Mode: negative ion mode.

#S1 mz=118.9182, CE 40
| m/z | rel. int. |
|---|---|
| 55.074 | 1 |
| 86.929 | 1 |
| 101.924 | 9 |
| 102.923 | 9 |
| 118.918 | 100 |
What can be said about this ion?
Likely inorganic or metal-containing ion. This scan alone may not settle the call. tR 9.4 min.

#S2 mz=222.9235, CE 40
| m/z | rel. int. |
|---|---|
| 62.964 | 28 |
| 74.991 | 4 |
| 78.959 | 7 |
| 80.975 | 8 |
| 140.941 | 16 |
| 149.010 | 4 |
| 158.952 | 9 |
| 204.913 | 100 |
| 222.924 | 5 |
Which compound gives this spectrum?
Likely inorganic or metal-containing ion. tR 9.4 min.

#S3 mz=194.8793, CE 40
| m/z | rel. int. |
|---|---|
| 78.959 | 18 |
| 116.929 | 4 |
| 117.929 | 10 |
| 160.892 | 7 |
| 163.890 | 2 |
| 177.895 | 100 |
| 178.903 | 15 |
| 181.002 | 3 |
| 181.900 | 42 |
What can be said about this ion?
Likely inorganic or metal-containing ion. The spectrum may be mixed. tR 9.4 min.

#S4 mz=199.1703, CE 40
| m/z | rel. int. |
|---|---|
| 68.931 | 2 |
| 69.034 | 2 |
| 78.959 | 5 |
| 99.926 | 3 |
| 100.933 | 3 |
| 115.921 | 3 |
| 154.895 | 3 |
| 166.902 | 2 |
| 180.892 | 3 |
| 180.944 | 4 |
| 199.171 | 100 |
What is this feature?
C12H23O2-; most likely C12H24O2 as [M-H]-. No structure assigned. tR 9.5 min.

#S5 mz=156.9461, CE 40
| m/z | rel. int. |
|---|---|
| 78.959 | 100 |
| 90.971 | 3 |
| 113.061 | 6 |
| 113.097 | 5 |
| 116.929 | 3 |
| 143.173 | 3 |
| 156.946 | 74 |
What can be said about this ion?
Likely inorganic or metal-containing ion. The spectrum may be mixed. tR 9.5 min.

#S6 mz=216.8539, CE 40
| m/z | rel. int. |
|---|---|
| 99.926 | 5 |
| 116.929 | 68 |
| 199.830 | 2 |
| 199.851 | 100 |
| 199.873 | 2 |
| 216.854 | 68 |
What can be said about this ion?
Likely inorganic or metal-containing ion. tR 9.5 min.

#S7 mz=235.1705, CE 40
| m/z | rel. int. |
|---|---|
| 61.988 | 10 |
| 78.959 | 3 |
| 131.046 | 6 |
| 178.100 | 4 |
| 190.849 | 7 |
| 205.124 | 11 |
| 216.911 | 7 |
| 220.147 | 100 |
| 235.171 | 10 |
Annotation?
Tentative formulas, best first: C15H23O2- (39% of fragment height). tR 9.4 min.

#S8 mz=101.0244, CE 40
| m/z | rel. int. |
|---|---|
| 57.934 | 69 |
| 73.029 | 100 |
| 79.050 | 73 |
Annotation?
Precursor loses CO to 73.029. Ion formula C4H5O3-; adduct and structure open. The spectrum may be mixed. tR 9.4 min.

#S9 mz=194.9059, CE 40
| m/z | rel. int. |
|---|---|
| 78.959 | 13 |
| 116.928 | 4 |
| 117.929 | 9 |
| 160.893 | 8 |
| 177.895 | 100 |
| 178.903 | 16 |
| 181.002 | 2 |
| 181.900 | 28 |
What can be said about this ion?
Likely inorganic or metal-containing ion. tR 9.4 min.

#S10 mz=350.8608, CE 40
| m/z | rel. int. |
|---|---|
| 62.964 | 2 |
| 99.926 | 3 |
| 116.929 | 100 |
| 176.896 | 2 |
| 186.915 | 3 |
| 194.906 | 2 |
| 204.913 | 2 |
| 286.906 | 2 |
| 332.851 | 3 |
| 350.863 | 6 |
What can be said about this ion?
Likely inorganic or metal-containing ion. tR 9.4 min.

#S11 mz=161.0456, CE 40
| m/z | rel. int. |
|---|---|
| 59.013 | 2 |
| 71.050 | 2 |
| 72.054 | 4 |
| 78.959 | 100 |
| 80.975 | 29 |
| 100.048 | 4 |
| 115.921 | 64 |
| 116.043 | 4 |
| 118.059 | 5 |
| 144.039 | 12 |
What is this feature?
Tentative composition C6H9O5-. Some main peaks are unassigned, so the spectrum may be mixed. tR 9.4 min.

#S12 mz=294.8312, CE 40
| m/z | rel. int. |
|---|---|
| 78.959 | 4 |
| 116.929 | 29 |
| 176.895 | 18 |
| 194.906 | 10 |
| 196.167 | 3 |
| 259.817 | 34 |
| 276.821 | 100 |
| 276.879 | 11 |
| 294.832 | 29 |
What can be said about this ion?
Likely inorganic or metal-containing ion. tR 9.4 min.

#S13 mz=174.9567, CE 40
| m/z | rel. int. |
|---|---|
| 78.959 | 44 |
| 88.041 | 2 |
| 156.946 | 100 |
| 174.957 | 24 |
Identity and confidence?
Precursor loses H2O to 156.946. [M-H]- of CH6O6P2, probably Medronic acid, O=P(O)(O)CP(=O)(O)O. Class: Organic phosphonic acids and derivatives. tR 9.5 min.
Ranked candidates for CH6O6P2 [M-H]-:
Medronic acid, O=P(O)(O)CP(=O)(O)O: 0.79
[hydroxy(hydroxymethyl)phosphoryl]phosphonic acid, O=P(O)(O)P(=O)(O)CO: 0.05
other: 0.16

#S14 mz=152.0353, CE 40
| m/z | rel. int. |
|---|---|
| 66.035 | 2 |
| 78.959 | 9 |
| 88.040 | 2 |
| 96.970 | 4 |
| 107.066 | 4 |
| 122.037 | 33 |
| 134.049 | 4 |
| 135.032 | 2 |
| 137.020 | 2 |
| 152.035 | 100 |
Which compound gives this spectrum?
C7H6NO3-; most likely C7H7NO3 as [M-H]-. No structure assigned. tR 9.4 min.

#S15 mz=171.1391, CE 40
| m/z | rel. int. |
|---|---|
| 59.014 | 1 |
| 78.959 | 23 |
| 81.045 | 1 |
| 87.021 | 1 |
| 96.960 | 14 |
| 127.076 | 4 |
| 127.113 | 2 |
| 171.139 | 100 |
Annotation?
Tentative composition C10H19O2-. This scan alone may not settle the call. tR 9.4 min.

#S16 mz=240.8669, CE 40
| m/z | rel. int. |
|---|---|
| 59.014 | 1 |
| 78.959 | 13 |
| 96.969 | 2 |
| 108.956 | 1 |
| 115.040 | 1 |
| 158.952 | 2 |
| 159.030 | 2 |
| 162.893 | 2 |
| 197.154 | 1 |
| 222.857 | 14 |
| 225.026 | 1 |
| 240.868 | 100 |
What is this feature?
Likely inorganic or metal-containing ion. tR 9.5 min.

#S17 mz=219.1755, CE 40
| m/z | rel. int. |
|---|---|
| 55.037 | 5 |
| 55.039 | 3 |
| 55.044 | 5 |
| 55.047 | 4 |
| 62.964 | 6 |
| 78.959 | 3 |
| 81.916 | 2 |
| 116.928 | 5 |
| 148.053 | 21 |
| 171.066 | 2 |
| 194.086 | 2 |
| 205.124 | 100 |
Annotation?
Tentative composition C15H23O-. Some main peaks are unassigned, so the spectrum may be mixed. tR 9.4 min.

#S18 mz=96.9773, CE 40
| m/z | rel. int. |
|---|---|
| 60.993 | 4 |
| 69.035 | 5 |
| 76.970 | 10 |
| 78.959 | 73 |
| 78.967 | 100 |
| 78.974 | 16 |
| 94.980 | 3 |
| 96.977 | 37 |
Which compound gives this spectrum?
Likely inorganic or metal-containing ion. The spectrum may be mixed. tR 9.5 min.

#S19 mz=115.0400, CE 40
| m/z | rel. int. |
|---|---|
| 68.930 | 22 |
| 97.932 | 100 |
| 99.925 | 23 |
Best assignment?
Tentative composition C5H7O3-. The spectrum may be mixed. tR 9.5 min.

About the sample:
MS platform: Thermo Q Exactive HF-X Orbitrap
Method: negative ion data-dependent MS/MS
Run type: pooled QC
Sample: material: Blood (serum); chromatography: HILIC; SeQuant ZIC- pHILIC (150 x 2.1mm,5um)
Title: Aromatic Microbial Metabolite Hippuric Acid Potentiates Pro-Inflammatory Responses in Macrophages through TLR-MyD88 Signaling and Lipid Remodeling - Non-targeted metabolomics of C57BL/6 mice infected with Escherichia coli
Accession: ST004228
